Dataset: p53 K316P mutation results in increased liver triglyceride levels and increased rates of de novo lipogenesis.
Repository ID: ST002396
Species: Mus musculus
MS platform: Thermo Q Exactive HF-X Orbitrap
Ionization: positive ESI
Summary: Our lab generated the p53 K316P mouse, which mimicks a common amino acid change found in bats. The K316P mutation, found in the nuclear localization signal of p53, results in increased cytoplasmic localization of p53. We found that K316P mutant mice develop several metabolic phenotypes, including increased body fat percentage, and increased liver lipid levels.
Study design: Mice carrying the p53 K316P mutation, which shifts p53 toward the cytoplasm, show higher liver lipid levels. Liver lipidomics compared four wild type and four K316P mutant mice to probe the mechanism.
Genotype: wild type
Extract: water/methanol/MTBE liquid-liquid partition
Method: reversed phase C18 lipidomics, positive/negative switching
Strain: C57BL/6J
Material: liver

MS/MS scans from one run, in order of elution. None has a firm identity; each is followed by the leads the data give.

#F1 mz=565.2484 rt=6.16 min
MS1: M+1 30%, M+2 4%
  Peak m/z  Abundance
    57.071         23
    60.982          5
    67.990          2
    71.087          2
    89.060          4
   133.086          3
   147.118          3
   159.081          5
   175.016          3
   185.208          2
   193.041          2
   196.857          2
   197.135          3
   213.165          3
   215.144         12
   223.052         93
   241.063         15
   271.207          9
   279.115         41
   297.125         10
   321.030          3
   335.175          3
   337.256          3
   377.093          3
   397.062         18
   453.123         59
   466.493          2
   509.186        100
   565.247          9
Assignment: Best ion formula, uncertain: C29H43O7P2+. (p = 0.58).
Peaks: 57.071 C4H9+; 159.081 C11H11O+; 215.144 C15H19O+; 223.052 C11H12O3P+; 241.063 C11H14O4P+; 271.207 C19H27O+; 279.115 C15H20O3P+; 297.125 C15H22O4P+; 397.062 C17H19O7P2+; 453.123 C21H27O7P2+; 509.186 C25H35O7P2+ (loss of C4H8); 565.247 precursor

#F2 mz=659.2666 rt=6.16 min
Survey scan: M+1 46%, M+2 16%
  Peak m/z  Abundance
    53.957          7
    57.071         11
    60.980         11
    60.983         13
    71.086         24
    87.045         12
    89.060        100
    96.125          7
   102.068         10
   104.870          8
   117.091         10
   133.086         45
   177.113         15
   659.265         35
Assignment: Likely formula C33H50O7P2 ([M+K]+, ion C33H50KO7P2+). Another ion of the same compound would help confirm this. (p = 0.89).
Peaks: 57.071 C4H9+; 71.086 C5H11+; 87.045 C4H7O2+; 117.091 C6H13O2+; 659.265 precursor

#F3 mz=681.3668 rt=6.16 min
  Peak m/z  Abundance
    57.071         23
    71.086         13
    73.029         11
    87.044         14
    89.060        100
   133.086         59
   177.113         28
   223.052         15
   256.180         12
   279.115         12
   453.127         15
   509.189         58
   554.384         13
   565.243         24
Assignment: By mass alone: 133.086 C6H13O3+, 89.060 C4H9O2+, 87.044 C4H7O2+, 73.029 C3H5O2+, 71.086 C5H11+, 57.071 C4H9+. Possible markers: 133.086 (polyethylene glycol unit), 89.060 (polyethylene glycol unit). The spectrum may be mixed.

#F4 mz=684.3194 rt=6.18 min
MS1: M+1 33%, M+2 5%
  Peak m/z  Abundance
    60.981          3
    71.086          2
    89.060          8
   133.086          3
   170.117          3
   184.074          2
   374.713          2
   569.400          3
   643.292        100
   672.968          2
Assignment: Formula candidates: C28H50N3O16+, score 0.27. By mass alone: 89.060 C4H9O2+.

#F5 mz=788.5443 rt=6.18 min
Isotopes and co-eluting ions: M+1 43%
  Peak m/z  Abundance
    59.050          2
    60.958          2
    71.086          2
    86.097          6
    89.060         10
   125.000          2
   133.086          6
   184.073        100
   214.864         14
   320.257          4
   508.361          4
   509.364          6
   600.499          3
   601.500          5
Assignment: Likely formula C42H78NO10P ([M+H]+, ion C42H79NO10P+). Class: Glycerophospholipids. (p = 0.76).
Peaks: 86.097 C5H12N+; 184.073 C5H15NO4P+; 509.364 C26H54O7P+

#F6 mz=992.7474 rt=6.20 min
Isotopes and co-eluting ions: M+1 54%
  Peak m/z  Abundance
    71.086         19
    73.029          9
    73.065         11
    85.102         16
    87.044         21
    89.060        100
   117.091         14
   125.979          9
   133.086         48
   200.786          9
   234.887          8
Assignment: Likely formula C50H102O17 ([M+NH4]+, ion C50H106NO17+). (p = 0.79).
Chance of each structure for C50H102O17 [M+NH4]+: CCCCCCCCCCCCCCCCCCOCCOCCOCCOCCOCCOCCOCCOCCOCCOCCOCCOCCOCCOCCOCCOCCO 0.50; CC(C)CCCCCCCCCCCCCCCOCCOCCOCCOCCOCCOCCOCCOCCOCCOCCOCCOCCOCCOCCOCCOCCO 0.08; other 0.42
Peaks: 71.086 C5H11+; 73.029 C3H5O2+; 73.065 C4H9O+; 85.102 C6H13+; 87.044 C4H7O2+; 89.060 C4H9O2+; 117.091 C6H13O2+; 133.086 C6H13O3+

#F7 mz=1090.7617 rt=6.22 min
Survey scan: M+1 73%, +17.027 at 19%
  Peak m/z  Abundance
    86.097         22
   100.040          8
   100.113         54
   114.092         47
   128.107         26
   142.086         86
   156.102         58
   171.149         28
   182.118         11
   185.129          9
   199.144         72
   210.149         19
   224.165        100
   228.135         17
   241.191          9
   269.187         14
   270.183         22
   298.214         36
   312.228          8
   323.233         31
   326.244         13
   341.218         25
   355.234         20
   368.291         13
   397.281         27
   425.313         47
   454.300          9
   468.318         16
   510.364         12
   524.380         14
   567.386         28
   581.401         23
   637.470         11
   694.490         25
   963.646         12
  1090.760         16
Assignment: Likely formula C55H99N11O11 ([M+H]+, ion C55H100N11O11+). (p = 0.78).
Chance of each structure for C55H99N11O11 [M+H]+: CCC1NC(=O)CN(C)C(=O)C(C(C)C)N(C)C(=O)C(CC(C)C)N(C)C(=O)C(CC(C)C)N(C)C(=O)C(C)NC(=O)C(C)NC(=O)C(CC(C)C)N(C)C(=O)C(C(C)C)NC(=O)C(CC(C)C)N(C)C(=O)CN(C)C1=O 0.17; other 0.83
Peaks: 86.097 C5H12N+; 100.040 C4H6NO2+; 100.113 C6H14N+; 114.092 C6H12NO+; 128.107 C7H14NO+; 142.086 C7H12NO2+; 156.102 C8H14NO2+; 171.149 C9H19N2O+; 182.118 C10H16NO2+; 185.129 C9H17N2O2+; 199.144 C10H19N2O2+; 210.149 C12H20NO2+; 224.165 C13H22NO2+; 228.135 C10H18N3O3+; 269.187 C14H25N2O3+; 270.183 C13H24N3O3+; 298.214 C15H28N3O3+; 312.228 C16H30N3O3+; 323.233 C18H31N2O3+; 326.244 C17H32N3O3+; 963.646 C53H85N7O9+•; 1090.760 precursor

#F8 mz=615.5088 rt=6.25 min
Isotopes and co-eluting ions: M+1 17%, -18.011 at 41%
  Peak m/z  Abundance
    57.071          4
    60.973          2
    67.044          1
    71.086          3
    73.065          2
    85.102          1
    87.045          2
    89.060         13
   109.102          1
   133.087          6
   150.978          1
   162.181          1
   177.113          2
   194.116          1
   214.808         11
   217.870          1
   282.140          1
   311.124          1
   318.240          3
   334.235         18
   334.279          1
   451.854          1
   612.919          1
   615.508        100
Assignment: By mass alone: 133.087 C6H13O3+, 109.102 C8H13+, 89.060 C4H9O2+, 87.045 C4H7O2+, 85.102 C6H13+, 73.065 C4H9O+, 71.086 C5H11+, 57.071 C4H9+. Possible markers: 133.087 (polyethylene glycol unit), 89.060 (polyethylene glycol unit).

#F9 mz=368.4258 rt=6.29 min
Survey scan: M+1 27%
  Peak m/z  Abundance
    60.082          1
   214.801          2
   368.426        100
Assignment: Best ion formula, uncertain: C25H54N+.

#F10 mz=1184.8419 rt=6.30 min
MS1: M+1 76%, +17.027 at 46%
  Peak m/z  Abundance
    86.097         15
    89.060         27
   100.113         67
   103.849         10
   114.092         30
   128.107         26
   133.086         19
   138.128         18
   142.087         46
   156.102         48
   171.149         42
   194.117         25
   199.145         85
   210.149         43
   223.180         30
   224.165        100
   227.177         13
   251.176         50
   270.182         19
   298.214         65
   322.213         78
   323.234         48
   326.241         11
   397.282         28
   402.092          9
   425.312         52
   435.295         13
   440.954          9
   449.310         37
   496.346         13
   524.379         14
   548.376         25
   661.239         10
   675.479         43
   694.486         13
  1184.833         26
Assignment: [M+H]+ of C62H109N11O11; a weak lead is CC=CCC(C)C=C1C(=O)NC(CC)C(=O)N(C)CC(=O)N(C)C(CC(C)C)C(=O)NC(C(C)C)C(=O)N(C)C(CC(C)C)C(=O)NC(C)C(=O)NC(C)C(=O)N(C)C(CC(C)C)C(=O)N(C)C(CC(C)C)C(=O)N(C)C(C(C)C)C(=O)N1C or something close to it. (p = 0.52).
Chance of each structure: CC=CCC(C)C=C1C(=O)NC(CC)C(=O)N(C)CC(=O)N(C)C(CC(C)C)C(=O)NC(C(C)C)C(=O)N(C)C(CC(C)C)C(=O)NC(C)C(=O)NC(C)C(=O)N(C)C(CC(C)C)C(=O)N(C)C(CC(C)C)C(=O)N(C)C(C(C)C)C(=O)N1C as [M+H]+ 0.21; CC=CCC(C)C1CC(C)C2C(=O)N(C)C1C(=O)NC(CC)C(=O)N(C)CC(=O)N(C)C(CC(C)C)C(=O)NC(C(C)C)C(=O)N(C)C(CC(C)C)C(=O)NC(C)C(=O)NC(C)C(=O)N(C)C(CC(C)C)C(=O)N(C)C(CC(C)C)C(=O)N2C as [M+H]+ 0.05; Isocyclosporin A, CC=CCC(C)C1OC(=O)C(C(C)C)N(C)C(=O)C(CC(C)C)N(C)C(=O)C(CC(C)C)N(C)C(=O)C(C)NC(=O)C(C)NC(=O)C(CC(C)C)N(C)C(=O)C(C(C)C)NC(=O)C(CC(C)C)N(C)C(=O)CN(C)C(=O)C(CC)NC(=O)C1NC as [M+H-H2O]+ 0.03; other 0.71
Peaks: 86.097 C5H12N+; 100.113 C6H14N+; 114.092 C6H12NO+; 128.107 C7H14NO+; 138.128 C9H16N+; 142.087 C7H12NO2+; 156.102 C8H14NO2+; 171.149 C9H19N2O+; 194.117 C9H14N4O+•; 199.145 C10H19N2O2+; 210.149 C12H20NO2+; 223.180 C13H23N2O+; 224.165 C13H22NO2+; 227.177 C12H23N2O2+; 251.176 C14H23N2O2+; 270.182 C13H24N3O3+; 298.214 C15H28N3O3+; 322.213 C17H28N3O3+; 323.234 C18H31N2O3+; 326.241 C12H32N5O5+; 1184.833 precursor

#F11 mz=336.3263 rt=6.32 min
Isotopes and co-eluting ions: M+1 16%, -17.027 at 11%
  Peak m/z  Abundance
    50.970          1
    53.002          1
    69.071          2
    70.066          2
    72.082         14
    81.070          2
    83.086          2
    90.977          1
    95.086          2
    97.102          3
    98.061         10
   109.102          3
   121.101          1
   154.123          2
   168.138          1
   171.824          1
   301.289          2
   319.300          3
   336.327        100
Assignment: Best ion formula, uncertain: C22H42NO+. This spectrum alone may not be enough to confirm it. (p = 0.75).
Peaks: 53.002 C3HO+; 69.071 C5H9+; 70.066 C4H8N+; 72.082 C4H10N+; 81.070 C6H9+; 83.086 C6H11+; 95.086 C7H11+; 97.102 C7H13+; 98.061 C5H8NO+; 109.102 C8H13+; 121.101 C9H13+; 154.123 C9H16NO+; 168.138 C10H18NO+; 301.289 C22H37+ (loss of H2O + NH3); 319.300 C22H39O+ (loss of NH3); 336.327 precursor

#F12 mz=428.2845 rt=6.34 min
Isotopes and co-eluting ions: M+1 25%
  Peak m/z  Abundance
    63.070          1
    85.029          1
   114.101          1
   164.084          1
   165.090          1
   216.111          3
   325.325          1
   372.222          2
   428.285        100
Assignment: Precursor loses C4H8 to 372.222. By mass alone: 85.029 C4H5O2+.

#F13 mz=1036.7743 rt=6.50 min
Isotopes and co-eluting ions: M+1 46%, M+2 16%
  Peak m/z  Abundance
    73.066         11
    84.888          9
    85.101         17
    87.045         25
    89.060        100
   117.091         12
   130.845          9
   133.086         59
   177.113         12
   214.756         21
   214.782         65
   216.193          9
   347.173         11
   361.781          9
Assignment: Likely formula C52H106O18 ([M+NH4]+, ion C52H110NO18+). (p = 0.77).
Chance of each structure for C52H106O18 [M+NH4]+: CCCCCCCCCCCCCCCCCCOCCOCCOCCOCCOCCOCCOCCOCCOCCOCCOCCOCCOCCOCCOCCOCCOCCO 0.48; other 0.52
Peaks: 73.066 C4H9O+; 85.101 C6H13+; 87.045 C4H7O2+; 89.060 C4H9O2+; 117.091 C6H13O2+; 133.086 C6H13O3+; 177.113 C8H17O4+; 347.173 C16H27O8+

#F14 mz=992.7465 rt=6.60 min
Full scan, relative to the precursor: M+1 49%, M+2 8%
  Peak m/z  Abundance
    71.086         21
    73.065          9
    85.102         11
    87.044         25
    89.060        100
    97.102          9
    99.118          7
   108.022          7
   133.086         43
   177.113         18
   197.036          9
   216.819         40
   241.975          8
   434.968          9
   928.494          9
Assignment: Likely formula C50H102O17 ([M+NH4]+, ion C50H106NO17+). (p = 0.77).
Chance of each structure for C50H102O17 [M+NH4]+: CCCCCCCCCCCCCCCCCCOCCOCCOCCOCCOCCOCCOCCOCCOCCOCCOCCOCCOCCOCCOCCOCCO 0.50; CC(C)CCCCCCCCCCCCCCCOCCOCCOCCOCCOCCOCCOCCOCCOCCOCCOCCOCCOCCOCCOCCOCCO 0.08; other 0.42
Peaks: 71.086 C5H11+; 73.065 C4H9O+; 85.102 C6H13+; 87.044 C4H7O2+; 89.060 C4H9O2+; 97.102 C7H13+; 99.118 C7H15+; 133.086 C6H13O3+; 177.113 C8H17O4+

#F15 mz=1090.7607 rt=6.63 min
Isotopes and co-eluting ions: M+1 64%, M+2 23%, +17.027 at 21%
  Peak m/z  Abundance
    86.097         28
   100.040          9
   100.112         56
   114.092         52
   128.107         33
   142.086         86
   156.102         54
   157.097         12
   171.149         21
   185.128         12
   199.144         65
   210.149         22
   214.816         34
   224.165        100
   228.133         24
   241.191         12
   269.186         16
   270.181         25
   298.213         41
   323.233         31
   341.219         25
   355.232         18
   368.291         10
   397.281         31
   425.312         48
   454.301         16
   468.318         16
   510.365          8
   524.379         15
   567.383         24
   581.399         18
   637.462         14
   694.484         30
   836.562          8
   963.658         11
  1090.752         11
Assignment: Likely formula C55H99N11O11 ([M+H]+, ion C55H100N11O11+). (p = 0.78).
Chance of each structure for C55H99N11O11 [M+H]+: CCC1NC(=O)CN(C)C(=O)C(C(C)C)N(C)C(=O)C(CC(C)C)N(C)C(=O)C(CC(C)C)N(C)C(=O)C(C)NC(=O)C(C)NC(=O)C(CC(C)C)N(C)C(=O)C(C(C)C)NC(=O)C(CC(C)C)N(C)C(=O)CN(C)C1=O 0.17; other 0.83
Peaks: 86.097 C5H12N+; 100.040 C4H6NO2+; 100.112 C6H14N+; 114.092 C6H12NO+; 128.107 C7H14NO+; 142.086 C7H12NO2+; 156.102 C8H14NO2+; 157.097 C7H13N2O2+; 171.149 C9H19N2O+; 185.128 C9H17N2O2+; 199.144 C10H19N2O2+; 210.149 C12H20NO2+; 224.165 C13H22NO2+; 228.133 C8H16N6O2+•; 269.186 C14H25N2O3+; 270.181 C11H22N6O2+•; 298.213 C15H28N3O3+; 1090.752 precursor

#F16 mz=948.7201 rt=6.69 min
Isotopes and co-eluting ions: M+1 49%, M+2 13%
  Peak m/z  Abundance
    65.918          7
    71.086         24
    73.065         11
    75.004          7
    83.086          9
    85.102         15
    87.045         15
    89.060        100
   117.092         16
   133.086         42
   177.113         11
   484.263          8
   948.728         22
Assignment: Likely formula C48H98O16 ([M+NH4]+, ion C48H102NO16+). (p = 0.86).
Chance of each structure for C48H98O16 [M+NH4]+: CCCCCCCCCCCCCCCCCCOCCOCCOCCOCCOCCOCCOCCOCCOCCOCCOCCOCCOCCOCCOCCO 0.48; other 0.52
Peaks: 71.086 C5H11+; 73.065 C4H9O+; 83.086 C6H11+; 85.102 C6H13+; 87.045 C4H7O2+; 89.060 C4H9O2+; 117.092 C6H13O2+; 133.086 C6H13O3+; 177.113 C8H17O4+; 948.728 precursor
